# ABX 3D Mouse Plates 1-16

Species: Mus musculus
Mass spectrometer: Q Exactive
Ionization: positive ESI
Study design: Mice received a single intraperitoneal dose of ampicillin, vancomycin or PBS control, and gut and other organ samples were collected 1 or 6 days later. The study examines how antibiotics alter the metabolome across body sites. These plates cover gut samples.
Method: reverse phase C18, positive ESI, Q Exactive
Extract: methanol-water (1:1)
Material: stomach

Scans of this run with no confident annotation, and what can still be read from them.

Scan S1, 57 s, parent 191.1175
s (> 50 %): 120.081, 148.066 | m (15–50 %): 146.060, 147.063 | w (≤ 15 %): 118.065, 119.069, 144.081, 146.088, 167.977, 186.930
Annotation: Ion C11H15N2O+, likely [M+H]+ of C11H14N2O; structure open.
Peaks: 146.060: C9H8NO+ (loss of C2H7N); 144.081: C10H10N+ (loss of CH5NO); 120.081: C8H10N+ (loss of C3H5NO); 118.065: C8H8N+ (loss of C3H7NO)

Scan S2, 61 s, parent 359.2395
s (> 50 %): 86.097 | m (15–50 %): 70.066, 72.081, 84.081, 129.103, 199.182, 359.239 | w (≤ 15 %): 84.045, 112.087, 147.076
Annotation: Small ions: 147.076 C5H11N2O3+, 129.103 C6H13N2O+, 112.087 C5H10N3+, 86.097 C5H12N+, 84.081 C5H10N+, 84.045 C4H6NO+, 72.081 C4H10N+, 70.066 C4H8N+. Possible markers: 86.097 (leucine or isoleucine immonium), 84.081 (lysine or pipecolate immonium), 70.066 (proline immonium). Candidate ion formulas, none certain: C15H31N6O4+ (86% of fragment height). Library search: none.

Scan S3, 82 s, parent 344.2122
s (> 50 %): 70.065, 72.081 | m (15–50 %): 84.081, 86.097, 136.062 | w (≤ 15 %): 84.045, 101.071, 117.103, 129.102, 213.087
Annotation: Small ions: 136.062 C5H6N5+, 129.102 C6H13N2O+, 117.103 C5H13N2O+, 86.097 C5H12N+, 84.081 C5H10N+, 84.045 C4H6NO+, 72.081 C4H10N+, 70.065 C4H8N+. Possible markers: 136.062 (protonated adenine), 86.097 (leucine or isoleucine immonium), 84.081 (lysine or pipecolate immonium). No confident formula. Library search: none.

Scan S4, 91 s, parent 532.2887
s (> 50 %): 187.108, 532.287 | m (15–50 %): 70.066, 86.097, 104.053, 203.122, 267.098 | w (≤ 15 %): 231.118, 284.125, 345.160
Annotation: Small ions: 86.097 C5H12N+, 70.066 C4H8N+. Possible markers: 86.097 (leucine or isoleucine immonium), 70.066 (proline immonium). No confident formula. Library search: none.

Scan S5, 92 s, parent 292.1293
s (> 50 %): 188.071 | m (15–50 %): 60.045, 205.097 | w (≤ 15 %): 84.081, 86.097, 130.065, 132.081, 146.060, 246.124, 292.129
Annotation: Likely NC(CO)C(=O)NC(Cc1c[nH]c2ccccc12)C(=O)O or a close isomer (C14H17N3O4, [M+H]+). Class: Carboxylic acids and derivatives.
Peaks: 292.129: precursor; 246.124: C13H16N3O2+ (loss of CH2O2); 205.097: C11H13N2O2+ (loss of C3H5NO2); 188.071: C11H10NO2+; 146.060: C9H8NO+; 132.081: C9H10N+; 130.065: C9H8N+; 86.097: C5H12N+; 84.081: C5H10N+; 60.045: C2H6NO+
Chance of each structure for C14H17N3O4 [M+H]+: NC(CO)C(=O)NC(Cc1c[nH]c2ccccc12)C(=O)O, p=73%; something else, p=27%

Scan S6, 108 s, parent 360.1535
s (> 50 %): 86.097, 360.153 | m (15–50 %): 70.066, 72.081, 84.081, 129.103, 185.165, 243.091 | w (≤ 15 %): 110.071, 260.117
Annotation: Small ions: 129.103 C6H13N2O+, 110.071 C5H8N3+, 86.097 C5H12N+, 84.081 C5H10N+, 72.081 C4H10N+, 70.066 C4H8N+. Possible markers: 86.097 (leucine or isoleucine immonium), 84.081 (lysine or pipecolate immonium), 70.066 (proline immonium). No confident formula. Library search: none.

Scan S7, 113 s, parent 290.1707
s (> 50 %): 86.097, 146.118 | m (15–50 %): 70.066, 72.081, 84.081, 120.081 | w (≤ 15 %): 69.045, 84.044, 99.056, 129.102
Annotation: Best ion formula, uncertain: C12H24N3O5+. This spectrum alone may not be enough to confirm it.
Peaks: 146.118: C7H16NO2+; 129.102: C6H13N2O+; 120.081: C8H10N+; 99.056: C4H7N2O+; 86.097: C5H12N+; 84.081: C5H10N+; 84.044: C4H6NO+; 72.081: C4H10N+; 70.066: C4H8N+; 69.045: C3H5N2+

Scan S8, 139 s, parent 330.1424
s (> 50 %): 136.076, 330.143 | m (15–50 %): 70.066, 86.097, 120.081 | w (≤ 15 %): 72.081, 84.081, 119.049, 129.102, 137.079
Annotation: Small ions: 136.076 C8H10NO+, 129.102 C6H13N2O+, 120.081 C8H10N+, 86.097 C5H12N+, 84.081 C5H10N+, 72.081 C4H10N+, 70.066 C4H8N+. Possible markers: 136.076 (tyrosine immonium), 120.081 (phenylalanine immonium), 86.097 (leucine or isoleucine immonium). Candidate ion formulas, none certain: C12H20N5O6+ (90% of fragment height); C10H25N3O7P+ (88% of fragment height). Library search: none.

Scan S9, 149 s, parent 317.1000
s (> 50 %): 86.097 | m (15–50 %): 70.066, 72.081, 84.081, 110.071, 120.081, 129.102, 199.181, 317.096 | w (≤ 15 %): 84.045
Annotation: Small ions: 129.102 C6H13N2O+, 120.081 C8H10N+, 110.071 C5H8N3+, 86.097 C5H12N+, 84.081 C5H10N+, 84.045 C4H6NO+, 72.081 C4H10N+, 70.066 C4H8N+. Possible markers: 120.081 (phenylalanine immonium), 110.071 (histidine immonium), 86.097 (leucine or isoleucine immonium). No confident formula. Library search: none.

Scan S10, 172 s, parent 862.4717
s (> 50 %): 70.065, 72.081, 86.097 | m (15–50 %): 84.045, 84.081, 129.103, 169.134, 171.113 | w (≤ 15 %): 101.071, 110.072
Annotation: Small ions: 171.113 C8H15N2O2+, 169.134 C9H17N2O+, 129.103 C6H13N2O+, 110.072 C5H8N3+, 101.071 C4H9N2O+, 86.097 C5H12N+, 84.081 C5H10N+, 84.045 C4H6NO+, 72.081 C4H10N+, 70.065 C4H8N+. Possible markers: 86.097 (leucine or isoleucine immonium), 84.081 (lysine or pipecolate immonium), 84.045 (glutamate or glutamine fragment). No confident formula. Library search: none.

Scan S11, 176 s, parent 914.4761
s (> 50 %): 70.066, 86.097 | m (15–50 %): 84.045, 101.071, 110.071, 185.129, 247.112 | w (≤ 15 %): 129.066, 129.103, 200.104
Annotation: Small ions: 129.103 C6H13N2O+, 129.066 C5H9N2O2+, 110.071 C5H8N3+, 101.071 C4H9N2O+, 86.097 C5H12N+, 84.045 C4H6NO+, 70.066 C4H8N+. Possible markers: 110.071 (histidine immonium), 86.097 (leucine or isoleucine immonium), 84.045 (glutamate or glutamine fragment). No confident formula. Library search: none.

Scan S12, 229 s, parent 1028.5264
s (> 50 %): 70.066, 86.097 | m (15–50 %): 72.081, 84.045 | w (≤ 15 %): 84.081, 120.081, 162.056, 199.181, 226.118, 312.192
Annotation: Small ions: 120.081 C8H10N+, 86.097 C5H12N+, 84.081 C5H10N+, 84.045 C4H6NO+, 72.081 C4H10N+, 70.066 C4H8N+. Possible markers: 86.097 (leucine or isoleucine immonium), 84.045 (glutamate or glutamine fragment), 70.066 (proline immonium). No confident formula. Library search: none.

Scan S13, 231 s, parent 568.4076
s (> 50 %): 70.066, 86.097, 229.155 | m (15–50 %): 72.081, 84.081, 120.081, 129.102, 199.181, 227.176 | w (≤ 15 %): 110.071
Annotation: Ion formula C29H54N5O6+; adduct and structure open. This scan alone may not settle the call.
Peaks: 229.155: C11H21N2O3+; 227.176: C12H23N2O2+; 199.181: C11H23N2O+; 129.102: C6H13N2O+; 120.081: C8H10N+; 110.071: C5H8N3+; 86.097: C5H12N+; 84.081: C5H10N+; 72.081: C4H10N+; 70.066: C4H8N+

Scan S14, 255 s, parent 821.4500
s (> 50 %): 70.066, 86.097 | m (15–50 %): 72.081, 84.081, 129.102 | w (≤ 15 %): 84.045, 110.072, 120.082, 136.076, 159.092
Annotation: Small ions: 159.092 C10H11N2+, 136.076 C8H10NO+, 129.102 C6H13N2O+, 120.082 C8H10N+, 110.072 C5H8N3+, 86.097 C5H12N+, 84.081 C5H10N+, 84.045 C4H6NO+, 72.081 C4H10N+, 70.066 C4H8N+. Possible markers: 86.097 (leucine or isoleucine immonium), 84.081 (lysine or pipecolate immonium), 70.066 (proline immonium). No confident formula. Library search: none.

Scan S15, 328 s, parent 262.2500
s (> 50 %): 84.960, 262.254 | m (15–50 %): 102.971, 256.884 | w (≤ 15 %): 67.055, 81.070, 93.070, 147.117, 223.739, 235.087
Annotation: No confident formula. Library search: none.

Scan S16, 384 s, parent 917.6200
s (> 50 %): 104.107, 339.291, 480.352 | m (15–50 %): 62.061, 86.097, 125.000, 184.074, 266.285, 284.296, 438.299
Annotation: Small ions: 104.107 C5H14NO+, 86.097 C5H12N+, 62.061 C2H8NO+. Possible markers: 104.107 (choline). No confident formula. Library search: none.
